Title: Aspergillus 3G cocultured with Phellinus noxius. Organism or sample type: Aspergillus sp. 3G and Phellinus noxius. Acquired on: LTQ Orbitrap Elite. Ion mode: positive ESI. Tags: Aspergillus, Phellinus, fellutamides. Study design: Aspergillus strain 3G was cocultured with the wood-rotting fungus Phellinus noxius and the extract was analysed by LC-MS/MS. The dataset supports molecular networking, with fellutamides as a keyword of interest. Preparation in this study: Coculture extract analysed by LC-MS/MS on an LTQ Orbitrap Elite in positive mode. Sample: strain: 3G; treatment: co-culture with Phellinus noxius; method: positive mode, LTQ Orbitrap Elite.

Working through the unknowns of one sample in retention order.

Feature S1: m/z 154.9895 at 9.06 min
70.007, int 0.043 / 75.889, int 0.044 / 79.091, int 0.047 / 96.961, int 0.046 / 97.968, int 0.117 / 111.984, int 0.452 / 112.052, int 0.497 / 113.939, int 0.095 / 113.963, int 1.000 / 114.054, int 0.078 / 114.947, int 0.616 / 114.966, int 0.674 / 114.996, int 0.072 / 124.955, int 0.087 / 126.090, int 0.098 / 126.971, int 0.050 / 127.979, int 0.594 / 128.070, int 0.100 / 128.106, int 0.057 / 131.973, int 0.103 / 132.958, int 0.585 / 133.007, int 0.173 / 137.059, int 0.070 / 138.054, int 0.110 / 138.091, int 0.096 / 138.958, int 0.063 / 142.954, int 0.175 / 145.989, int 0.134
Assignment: Reads as inorganic or metal-containing ion. Confidence 0.65.

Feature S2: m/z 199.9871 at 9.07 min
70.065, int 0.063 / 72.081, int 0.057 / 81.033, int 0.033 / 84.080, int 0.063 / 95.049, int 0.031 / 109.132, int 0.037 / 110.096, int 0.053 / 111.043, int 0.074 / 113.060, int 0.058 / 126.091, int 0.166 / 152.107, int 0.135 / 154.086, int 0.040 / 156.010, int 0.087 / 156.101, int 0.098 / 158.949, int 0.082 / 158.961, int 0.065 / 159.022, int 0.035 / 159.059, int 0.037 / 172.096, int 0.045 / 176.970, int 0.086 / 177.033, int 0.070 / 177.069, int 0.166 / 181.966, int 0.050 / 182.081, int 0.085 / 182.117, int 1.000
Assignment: No annotation.

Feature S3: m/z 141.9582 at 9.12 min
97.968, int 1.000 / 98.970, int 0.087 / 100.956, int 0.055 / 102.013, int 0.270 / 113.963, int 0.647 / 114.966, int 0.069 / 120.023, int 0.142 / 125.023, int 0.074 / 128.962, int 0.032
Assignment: Reads as inorganic or metal-containing ion. Confidence 0.80.

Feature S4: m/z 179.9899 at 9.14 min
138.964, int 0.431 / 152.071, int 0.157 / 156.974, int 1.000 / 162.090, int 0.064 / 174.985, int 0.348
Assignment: Reads as inorganic or metal-containing ion. Confidence 0.80.

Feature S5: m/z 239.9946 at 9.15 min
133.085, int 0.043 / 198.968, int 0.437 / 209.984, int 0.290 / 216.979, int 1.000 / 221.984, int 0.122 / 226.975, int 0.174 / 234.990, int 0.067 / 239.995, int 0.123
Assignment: Reads as inorganic or metal-containing ion. Confidence 0.80.

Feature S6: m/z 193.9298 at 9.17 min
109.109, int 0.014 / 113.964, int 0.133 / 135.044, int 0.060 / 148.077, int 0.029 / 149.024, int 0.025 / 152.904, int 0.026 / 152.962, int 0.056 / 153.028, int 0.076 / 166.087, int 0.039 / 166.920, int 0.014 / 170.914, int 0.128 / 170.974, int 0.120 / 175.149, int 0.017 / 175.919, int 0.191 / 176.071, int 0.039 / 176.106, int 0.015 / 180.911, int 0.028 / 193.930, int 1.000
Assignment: Probably not a sample metabolite as such: iron adduct ion, FeC3H5NO3Cl+. Confidence 0.82.

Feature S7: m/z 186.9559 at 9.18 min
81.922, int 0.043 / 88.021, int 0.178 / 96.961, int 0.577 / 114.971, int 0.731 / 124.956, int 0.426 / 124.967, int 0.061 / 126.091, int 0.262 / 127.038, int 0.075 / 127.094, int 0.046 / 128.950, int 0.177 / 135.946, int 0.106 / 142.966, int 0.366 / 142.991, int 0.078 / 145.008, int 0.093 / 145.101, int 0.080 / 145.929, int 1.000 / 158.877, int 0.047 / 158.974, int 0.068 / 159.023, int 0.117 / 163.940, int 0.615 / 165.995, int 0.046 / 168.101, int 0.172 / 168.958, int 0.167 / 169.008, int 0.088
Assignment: Reads as inorganic or metal-containing ion. Confidence 0.80.

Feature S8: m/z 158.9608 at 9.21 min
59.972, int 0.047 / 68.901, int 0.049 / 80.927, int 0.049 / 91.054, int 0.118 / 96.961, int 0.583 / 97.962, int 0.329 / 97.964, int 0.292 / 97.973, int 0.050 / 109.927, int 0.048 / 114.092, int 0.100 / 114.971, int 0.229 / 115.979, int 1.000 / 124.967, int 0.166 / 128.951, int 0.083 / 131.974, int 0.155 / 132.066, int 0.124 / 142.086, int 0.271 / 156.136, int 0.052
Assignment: Reads as inorganic or metal-containing ion. Confidence 0.80.

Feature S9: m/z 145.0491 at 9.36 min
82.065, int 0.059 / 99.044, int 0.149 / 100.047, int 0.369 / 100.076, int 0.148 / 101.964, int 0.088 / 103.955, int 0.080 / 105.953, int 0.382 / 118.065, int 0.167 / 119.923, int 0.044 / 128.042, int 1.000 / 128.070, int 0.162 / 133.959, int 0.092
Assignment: The ion is C6H9O4+. Much of the strong signal is not assigned to this ion.

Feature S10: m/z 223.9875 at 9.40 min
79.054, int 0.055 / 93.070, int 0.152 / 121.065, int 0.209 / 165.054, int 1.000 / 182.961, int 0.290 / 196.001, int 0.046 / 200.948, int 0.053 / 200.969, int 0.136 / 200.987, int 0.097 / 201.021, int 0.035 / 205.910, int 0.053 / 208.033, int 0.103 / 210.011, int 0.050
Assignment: Unassigned.

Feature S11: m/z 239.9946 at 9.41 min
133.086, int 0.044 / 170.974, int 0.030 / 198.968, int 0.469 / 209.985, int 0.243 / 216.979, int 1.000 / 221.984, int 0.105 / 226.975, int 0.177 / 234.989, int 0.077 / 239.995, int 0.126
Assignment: Reads as inorganic or metal-containing ion. Confidence 0.80.

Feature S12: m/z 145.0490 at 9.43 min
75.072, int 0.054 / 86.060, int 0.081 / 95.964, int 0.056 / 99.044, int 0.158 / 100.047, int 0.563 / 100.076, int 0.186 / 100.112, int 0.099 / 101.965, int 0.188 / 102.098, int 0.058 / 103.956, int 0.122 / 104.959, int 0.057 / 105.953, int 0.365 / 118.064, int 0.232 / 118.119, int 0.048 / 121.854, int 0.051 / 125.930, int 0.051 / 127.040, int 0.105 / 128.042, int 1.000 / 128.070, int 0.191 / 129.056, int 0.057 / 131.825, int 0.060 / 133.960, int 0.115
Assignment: The ion is C6H9O4+. Much of the strong signal is not assigned to this ion.

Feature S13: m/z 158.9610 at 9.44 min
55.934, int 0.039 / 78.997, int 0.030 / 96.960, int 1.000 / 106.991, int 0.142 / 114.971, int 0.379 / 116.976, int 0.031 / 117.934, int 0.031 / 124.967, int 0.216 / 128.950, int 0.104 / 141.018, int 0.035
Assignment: Reads as inorganic or metal-containing ion. Confidence 0.80.

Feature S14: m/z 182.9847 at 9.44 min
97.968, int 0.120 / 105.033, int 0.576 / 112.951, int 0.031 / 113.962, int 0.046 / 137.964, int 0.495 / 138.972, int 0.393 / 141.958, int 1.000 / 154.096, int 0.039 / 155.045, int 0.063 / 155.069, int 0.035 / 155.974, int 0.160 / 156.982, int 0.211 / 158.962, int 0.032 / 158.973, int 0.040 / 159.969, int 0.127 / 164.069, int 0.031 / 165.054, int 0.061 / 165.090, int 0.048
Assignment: Reads as inorganic or metal-containing ion. Confidence 0.80.

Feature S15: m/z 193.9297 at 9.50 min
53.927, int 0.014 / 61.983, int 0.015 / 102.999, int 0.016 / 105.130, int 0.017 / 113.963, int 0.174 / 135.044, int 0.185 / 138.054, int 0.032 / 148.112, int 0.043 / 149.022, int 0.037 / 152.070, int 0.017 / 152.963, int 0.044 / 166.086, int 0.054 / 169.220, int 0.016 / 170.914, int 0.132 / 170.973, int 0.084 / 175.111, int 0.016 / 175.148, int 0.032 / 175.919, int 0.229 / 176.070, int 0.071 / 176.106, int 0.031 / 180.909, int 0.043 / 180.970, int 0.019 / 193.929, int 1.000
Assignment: Probably not a sample metabolite as such: iron adduct ion, FeC3H5NO3Cl+. Confidence 0.82.
